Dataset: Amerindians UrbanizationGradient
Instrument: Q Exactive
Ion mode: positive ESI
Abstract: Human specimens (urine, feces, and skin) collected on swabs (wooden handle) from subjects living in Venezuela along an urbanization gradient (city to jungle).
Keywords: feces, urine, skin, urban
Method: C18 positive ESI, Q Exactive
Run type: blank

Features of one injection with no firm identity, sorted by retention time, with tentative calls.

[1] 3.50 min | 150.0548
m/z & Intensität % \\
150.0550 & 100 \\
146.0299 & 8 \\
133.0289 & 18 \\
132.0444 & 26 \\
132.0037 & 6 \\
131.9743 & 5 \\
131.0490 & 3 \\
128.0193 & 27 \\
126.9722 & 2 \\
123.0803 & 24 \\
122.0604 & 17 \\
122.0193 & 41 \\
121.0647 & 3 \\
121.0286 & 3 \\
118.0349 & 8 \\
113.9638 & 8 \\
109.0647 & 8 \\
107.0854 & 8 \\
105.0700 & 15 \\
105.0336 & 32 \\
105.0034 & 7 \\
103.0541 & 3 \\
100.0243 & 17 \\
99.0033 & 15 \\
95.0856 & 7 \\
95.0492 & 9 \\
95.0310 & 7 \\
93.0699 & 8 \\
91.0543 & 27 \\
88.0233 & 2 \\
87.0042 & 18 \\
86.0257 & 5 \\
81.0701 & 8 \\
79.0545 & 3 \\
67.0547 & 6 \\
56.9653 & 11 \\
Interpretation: The ion is C8H8NO2+.

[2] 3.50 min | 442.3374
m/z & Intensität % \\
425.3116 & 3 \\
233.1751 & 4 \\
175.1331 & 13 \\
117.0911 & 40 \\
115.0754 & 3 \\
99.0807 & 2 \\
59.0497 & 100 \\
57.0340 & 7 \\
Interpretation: Likely PPG (7), CC(O)COC(C)COC(C)COC(C)COC(C)COC(C)COC(C)CO (C21H44O8, [M+NH4]+). Likely class: Organooxygen compounds. (p = 0.86).
Structure candidates for C21H44O8 [M+NH4]+, most likely first: PPG (7), CC(O)COC(C)COC(C)COC(C)COC(C)COC(C)COC(C)CO (0.86); CC(O)COCC(C)OCC(C)OCC(C)OCC(C)OCC(C)OCC(C)O (0.03); other (0.11)
Assigned peaks: 57.0340 C3H5O+; 59.0497 C3H7O+; 117.0911 C6H13O2+; 175.1331 C9H19O3+; 233.1751 C12H25O4+

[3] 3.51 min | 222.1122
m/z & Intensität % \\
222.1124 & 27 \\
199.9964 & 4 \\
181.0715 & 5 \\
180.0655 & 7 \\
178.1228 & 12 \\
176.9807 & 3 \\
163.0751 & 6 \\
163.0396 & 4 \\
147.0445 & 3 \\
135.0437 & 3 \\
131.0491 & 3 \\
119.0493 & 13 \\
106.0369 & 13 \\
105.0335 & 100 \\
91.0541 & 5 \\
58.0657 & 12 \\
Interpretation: Likely formula C12H15NO3 ([M+H]+, ion C12H16NO3+). A better scan would help confirm this. (p = 0.76).
Structure candidates for C12H15NO3 [M+H]+, most likely first: N-[3-(4-hydroxy-3-methoxyphenyl)prop-2-enyl]acetamide, COc1cc(C=CCNC(C)=O)ccc1O (0.44); N-[3-(3-hydroxy-4-methoxyphenyl)prop-2-enyl]acetamide, COc1ccc(C=CCNC(C)=O)cc1O (0.05); other (0.51)
Assigned peaks: 58.0657 C3H8N+; 91.0541 C7H7+; 105.0335 C7H5O+; 119.0493 C8H7O+; 163.0396 C9H7O3+ (C3H9N lost); 163.0751 C10H11O2+ (C2H5NO lost); 178.1228 C11H16NO+ (CO2 lost); 180.0655 C9H10NO3+ (C3H6 lost); 222.1124 C12H16NO3+ precursor

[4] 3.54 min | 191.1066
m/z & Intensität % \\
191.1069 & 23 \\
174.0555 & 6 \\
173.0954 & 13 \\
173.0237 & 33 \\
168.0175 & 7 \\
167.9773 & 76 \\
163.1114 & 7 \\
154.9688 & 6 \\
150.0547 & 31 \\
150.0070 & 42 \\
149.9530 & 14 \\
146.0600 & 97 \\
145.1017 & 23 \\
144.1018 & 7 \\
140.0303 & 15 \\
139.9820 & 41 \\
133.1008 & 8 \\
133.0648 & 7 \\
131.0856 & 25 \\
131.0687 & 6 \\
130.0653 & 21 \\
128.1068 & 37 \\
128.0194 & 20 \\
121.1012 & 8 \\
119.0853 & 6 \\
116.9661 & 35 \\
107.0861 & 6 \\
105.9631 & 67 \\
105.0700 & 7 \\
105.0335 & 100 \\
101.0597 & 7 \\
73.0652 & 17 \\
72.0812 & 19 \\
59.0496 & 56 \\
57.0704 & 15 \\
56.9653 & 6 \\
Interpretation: Ion formula probably C12H15O2+. Much of the strong signal is not assigned to this ion.

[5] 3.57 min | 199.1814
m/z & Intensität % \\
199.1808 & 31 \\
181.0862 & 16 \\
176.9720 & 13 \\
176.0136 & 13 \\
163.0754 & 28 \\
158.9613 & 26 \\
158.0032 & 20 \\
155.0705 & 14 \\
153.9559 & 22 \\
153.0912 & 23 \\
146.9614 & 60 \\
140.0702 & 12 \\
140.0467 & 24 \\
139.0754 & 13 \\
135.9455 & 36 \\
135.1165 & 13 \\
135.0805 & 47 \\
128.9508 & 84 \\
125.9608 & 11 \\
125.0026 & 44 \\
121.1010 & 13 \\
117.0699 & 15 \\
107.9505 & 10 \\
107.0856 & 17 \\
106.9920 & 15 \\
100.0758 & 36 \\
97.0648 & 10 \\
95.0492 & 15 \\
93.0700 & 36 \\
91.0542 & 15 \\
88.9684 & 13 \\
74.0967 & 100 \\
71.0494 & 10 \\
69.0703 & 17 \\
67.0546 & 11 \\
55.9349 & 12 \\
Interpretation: Ion formula probably C11H23N2O+. This spectrum alone may not be enough to confirm it. Much of the strong signal is not assigned to this ion.

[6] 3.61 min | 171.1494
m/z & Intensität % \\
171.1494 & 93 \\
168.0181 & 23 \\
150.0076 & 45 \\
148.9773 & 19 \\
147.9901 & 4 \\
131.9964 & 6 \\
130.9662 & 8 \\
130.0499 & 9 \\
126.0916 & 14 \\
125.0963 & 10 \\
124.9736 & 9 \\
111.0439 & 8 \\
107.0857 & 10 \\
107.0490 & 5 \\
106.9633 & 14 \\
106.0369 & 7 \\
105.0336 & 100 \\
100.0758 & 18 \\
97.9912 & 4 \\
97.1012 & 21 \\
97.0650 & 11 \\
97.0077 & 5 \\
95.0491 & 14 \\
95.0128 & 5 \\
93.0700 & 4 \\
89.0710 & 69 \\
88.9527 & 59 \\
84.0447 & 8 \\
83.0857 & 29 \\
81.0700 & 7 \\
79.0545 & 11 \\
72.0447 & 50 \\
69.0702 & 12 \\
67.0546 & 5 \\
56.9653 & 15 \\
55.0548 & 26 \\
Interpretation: The ion is C9H19N2O+. A better scan would help confirm this.

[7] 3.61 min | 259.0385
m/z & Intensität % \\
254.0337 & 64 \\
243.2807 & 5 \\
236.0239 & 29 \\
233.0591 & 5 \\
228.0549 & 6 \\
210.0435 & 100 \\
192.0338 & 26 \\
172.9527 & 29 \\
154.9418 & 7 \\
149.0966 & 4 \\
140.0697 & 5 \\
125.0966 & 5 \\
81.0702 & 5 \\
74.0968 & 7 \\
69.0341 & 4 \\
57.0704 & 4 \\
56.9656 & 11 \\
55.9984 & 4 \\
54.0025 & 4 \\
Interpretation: Likely metal adduct ion. (p = 0.66)

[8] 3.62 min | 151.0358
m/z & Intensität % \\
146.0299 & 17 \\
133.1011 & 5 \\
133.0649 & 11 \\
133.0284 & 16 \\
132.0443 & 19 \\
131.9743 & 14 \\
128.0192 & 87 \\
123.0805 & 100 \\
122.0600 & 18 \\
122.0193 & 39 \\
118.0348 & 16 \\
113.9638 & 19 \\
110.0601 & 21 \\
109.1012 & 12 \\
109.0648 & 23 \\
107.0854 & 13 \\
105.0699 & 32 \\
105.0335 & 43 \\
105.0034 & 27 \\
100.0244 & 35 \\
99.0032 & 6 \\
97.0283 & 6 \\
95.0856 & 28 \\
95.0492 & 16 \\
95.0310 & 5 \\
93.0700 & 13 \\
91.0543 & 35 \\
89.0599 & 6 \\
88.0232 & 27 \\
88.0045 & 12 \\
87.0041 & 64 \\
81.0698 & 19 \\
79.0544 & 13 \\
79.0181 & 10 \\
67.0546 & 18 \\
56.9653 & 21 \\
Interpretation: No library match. Formula: undetermined. Low-mass fragments fit 97.0283 C5H5O2+, 95.0492 C6H7O+, 79.0544 C6H7+, 67.0546 C5H7+.

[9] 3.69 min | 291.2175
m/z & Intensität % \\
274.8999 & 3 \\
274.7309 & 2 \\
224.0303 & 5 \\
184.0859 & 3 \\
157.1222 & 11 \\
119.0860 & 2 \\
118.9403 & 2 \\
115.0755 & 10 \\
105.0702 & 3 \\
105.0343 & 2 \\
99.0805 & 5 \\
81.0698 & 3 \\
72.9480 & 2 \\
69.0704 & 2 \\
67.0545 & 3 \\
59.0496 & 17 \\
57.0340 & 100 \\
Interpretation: [M+H]+ of C15H30O5; a weak lead is C=CCOCC(C)OCC(C)OCC(C)OCC(C)O or something close to it. (p = 0.51).
Structure candidates for C15H30O5 [M+H]+, most likely first: C=CCOCC(C)OCC(C)OCC(C)OCC(C)O (0.40); 2-[2-[2-(2-prop-2-enoxypropoxy)propoxy]propoxy]propan-1-ol, C=CCOC(C)COC(C)COC(C)COC(C)CO (0.18); other (0.42)
Assigned peaks: 57.0340 C3H5O+; 59.0496 C3H7O+; 99.0805 C6H11O+; 115.0755 C6H11O2+; 157.1222 C9H17O2+

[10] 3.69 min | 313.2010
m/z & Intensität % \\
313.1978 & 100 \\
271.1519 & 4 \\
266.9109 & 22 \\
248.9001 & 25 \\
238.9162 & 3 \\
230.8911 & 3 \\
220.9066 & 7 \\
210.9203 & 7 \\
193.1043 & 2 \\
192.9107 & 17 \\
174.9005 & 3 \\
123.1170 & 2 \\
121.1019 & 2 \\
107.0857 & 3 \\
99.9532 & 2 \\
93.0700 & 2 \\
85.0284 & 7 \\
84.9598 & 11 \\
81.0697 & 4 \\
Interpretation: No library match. Formula: undetermined. Low-mass fragments fit 123.1170 C9H15+, 121.1019 C9H13+, 107.0857 C8H11+, 93.0700 C7H9+, 85.0284 C4H5O2+, 81.0697 C6H9+.

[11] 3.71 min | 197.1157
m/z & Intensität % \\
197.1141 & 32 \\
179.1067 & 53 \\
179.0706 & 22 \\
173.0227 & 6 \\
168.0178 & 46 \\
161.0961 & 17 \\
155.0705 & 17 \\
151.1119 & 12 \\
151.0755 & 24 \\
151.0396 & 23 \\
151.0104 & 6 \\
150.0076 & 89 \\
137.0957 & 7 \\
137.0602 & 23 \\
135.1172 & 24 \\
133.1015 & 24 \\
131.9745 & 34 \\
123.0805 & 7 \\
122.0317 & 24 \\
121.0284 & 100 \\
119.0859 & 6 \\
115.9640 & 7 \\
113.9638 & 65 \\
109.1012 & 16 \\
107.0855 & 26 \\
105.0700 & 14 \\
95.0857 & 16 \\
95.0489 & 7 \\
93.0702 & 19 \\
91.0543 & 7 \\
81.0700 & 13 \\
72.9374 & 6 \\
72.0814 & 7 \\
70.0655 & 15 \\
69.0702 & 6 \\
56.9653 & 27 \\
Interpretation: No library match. Formula: undetermined. Low-mass fragments fit 155.0705 C8H11O3+, 151.1119 C10H15O+, 137.0602 C8H9O2+, 135.1172 C10H15+, 133.1015 C10H13+, 123.0805 C8H11O+, 119.0859 C9H11+, 109.1012 C8H13+, 107.0855 C8H11+, 105.0700 C8H9+, 95.0857 C7H11+, 93.0702 C7H9+, 91.0543 C7H7+, 81.0700 C6H9+, 72.0814 C4H10N+, 69.0702 C5H9+.

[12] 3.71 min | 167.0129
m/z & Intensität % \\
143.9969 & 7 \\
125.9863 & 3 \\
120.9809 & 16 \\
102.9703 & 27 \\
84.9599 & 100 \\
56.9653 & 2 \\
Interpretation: Likely inorganic or metal-containing ion. (p = 0.80)

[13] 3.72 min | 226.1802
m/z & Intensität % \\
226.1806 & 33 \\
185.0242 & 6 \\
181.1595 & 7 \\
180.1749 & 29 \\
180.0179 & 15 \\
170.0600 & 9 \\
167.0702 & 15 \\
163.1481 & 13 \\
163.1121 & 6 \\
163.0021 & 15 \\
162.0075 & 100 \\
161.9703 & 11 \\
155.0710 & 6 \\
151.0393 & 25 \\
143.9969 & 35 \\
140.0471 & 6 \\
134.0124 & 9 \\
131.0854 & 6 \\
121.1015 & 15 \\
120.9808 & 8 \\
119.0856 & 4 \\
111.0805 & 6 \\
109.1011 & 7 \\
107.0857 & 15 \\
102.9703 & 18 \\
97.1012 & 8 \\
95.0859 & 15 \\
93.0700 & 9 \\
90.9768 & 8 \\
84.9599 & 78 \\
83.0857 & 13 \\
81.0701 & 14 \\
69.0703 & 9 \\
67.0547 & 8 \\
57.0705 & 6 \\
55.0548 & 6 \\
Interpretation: Ion formula probably C13H24NO2+. Much of the strong signal is not assigned to this ion.

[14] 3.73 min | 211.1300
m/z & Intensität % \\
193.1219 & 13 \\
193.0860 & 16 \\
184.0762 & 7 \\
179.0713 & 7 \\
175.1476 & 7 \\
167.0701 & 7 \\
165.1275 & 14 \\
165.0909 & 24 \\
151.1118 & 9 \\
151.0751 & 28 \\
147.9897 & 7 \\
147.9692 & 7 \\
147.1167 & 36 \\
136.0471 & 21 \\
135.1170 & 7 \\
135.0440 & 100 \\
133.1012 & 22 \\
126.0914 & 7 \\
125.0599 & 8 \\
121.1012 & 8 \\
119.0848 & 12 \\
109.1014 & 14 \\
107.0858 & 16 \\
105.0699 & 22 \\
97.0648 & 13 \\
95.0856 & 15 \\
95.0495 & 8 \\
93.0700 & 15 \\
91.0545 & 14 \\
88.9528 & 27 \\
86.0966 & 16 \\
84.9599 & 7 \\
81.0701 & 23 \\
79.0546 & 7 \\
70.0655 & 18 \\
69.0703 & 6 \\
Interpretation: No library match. Formula: undetermined. Low-mass fragments fit 69.0703 C5H9+.

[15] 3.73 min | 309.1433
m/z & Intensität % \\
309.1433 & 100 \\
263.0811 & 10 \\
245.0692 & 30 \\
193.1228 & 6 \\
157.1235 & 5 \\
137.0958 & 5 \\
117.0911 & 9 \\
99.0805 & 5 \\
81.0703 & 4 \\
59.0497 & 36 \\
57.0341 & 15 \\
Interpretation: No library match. Ranked ion formulas (unconfirmed): C15H21N2O5+ (score 0.24, explains 84%). Low-mass fragments fit 117.0911 C6H13O2+, 99.0805 C6H11O+, 81.0703 C6H9+, 59.0497 C3H7O+, 57.0341 C3H5O+.

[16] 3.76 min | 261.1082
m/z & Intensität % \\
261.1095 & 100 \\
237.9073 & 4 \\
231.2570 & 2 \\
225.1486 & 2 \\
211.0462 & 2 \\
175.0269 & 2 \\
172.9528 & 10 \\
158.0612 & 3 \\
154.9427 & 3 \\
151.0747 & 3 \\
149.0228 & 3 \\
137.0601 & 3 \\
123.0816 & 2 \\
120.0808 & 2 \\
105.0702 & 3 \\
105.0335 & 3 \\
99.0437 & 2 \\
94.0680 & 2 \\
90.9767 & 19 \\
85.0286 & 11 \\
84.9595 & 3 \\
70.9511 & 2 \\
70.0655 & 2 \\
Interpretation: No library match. Formula: undetermined. Low-mass fragments fit 105.0702 C8H9+, 85.0286 C4H5O2+, 70.0655 C4H8N+.
